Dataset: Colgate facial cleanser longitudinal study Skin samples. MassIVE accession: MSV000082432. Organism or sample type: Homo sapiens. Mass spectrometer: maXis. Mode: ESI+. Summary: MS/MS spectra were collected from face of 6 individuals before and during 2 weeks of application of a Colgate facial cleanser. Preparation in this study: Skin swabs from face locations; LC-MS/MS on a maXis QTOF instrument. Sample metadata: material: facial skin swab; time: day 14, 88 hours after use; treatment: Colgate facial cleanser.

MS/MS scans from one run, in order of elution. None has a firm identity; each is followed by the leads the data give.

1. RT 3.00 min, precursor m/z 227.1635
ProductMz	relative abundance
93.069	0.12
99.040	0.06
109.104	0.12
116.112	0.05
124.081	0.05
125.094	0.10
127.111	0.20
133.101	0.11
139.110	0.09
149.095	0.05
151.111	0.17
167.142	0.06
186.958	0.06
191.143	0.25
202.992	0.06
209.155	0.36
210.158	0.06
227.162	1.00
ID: Ion C13H23O3+, likely [M+H]+ of C13H22O3; structure open. Confidence 0.82.
Peak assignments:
  93.069: C7H9+ (C6H14O3 lost)
  127.111: C8H15O+ (C5H8O2 lost)
  133.101: C10H13+ (C3H10O3 lost)
  149.095: C10H13O+ (C3H10O2 lost)
  151.111: C10H15O+ (C3H8O2 lost)
  167.142: C11H19O+ (C2H4O2 lost)
  191.143: C13H19O+ (2 H2O lost)
  209.155: C13H21O2+ (H2O lost)
  227.162: precursor

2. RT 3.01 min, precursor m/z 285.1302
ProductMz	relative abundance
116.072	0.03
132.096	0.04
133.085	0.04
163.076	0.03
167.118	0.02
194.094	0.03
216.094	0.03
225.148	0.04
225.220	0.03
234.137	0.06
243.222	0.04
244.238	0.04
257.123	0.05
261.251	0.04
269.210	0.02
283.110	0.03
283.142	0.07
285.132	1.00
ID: Composition C12H22NaO6+; not identified further. This ion alone may not settle the call.

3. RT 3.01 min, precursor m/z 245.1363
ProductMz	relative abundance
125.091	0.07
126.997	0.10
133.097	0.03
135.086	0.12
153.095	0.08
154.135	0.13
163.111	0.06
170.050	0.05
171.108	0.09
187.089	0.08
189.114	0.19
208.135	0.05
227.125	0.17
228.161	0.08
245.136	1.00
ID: Composition C12H21O5+; not identified further. This scan alone may not settle the call.

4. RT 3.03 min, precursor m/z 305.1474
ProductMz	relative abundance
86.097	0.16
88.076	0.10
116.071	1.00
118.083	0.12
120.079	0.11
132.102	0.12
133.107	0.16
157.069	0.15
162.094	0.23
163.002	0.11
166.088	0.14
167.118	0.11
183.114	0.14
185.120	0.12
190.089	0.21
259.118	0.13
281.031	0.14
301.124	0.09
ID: Ion formula probably C16H21N2O4+. Class: Carboxylic acids and derivatives. Confidence 0.63.
Candidates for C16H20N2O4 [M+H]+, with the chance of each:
  14% CC(=O)NC(Cc1ccccc1)C(=O)N1CCCC1C(=O)O
  7% C=CCC(NC(=O)C(Cc1ccccc1)NC(C)=O)C(=O)O
  7% COC(=O)C=CCNC(=O)C(Cc1ccccc1)NC(C)=O
  72% none of these
Peak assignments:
  86.097: C5H12N+
  88.076: C4H10NO+
  116.071: C5H10NO2+ (C11H11NO2 lost)
  120.079: C8H10N+ (C8H11NO4 lost)
  132.102: C6H14NO2+ (C10H7NO2 lost)
  167.118: C9H15N2O+ (C7H6O3 lost)

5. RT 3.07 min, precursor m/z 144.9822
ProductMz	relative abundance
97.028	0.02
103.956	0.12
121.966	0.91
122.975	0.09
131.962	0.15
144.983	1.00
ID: Ion formula probably C5H2N2NaS+. This scan alone may not settle the call. Some main peaks are unassigned, so the spectrum may be mixed.

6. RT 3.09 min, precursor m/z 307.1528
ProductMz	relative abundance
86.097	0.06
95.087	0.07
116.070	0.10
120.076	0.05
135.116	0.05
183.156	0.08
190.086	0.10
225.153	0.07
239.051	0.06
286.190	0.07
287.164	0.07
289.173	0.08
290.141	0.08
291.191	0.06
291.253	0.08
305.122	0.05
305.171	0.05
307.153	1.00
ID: Small ions: 135.116 C10H15+, 116.070 C5H10NO2+, 95.087 C7H11+, 86.097 C5H12N+. Commonly read as 86.097 (leucine or isoleucine immonium), though other structures fit.

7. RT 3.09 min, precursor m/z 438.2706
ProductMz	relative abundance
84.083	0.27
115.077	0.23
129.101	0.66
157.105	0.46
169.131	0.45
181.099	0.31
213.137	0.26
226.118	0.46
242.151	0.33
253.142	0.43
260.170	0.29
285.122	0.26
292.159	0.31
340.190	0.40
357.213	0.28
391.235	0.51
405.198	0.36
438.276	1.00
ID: Unknown.

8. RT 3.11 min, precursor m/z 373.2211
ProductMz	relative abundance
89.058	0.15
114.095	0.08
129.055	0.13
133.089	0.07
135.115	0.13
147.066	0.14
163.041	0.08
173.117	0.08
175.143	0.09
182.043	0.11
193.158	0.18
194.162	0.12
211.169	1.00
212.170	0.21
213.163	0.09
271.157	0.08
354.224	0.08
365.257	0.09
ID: Ion C19H33O7+, likely [M+H]+ of C19H32O7; structure open. Confidence 0.84.
Peak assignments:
  129.055: C6H9O3+
  147.066: C6H11O4+
  173.117: C9H17O3+
  193.158: C13H21O+ (C6H12O6 lost)
  211.169: C13H23O2+ (C6H10O5 lost)
  213.163: C16H21+ (C3H12O7 lost)
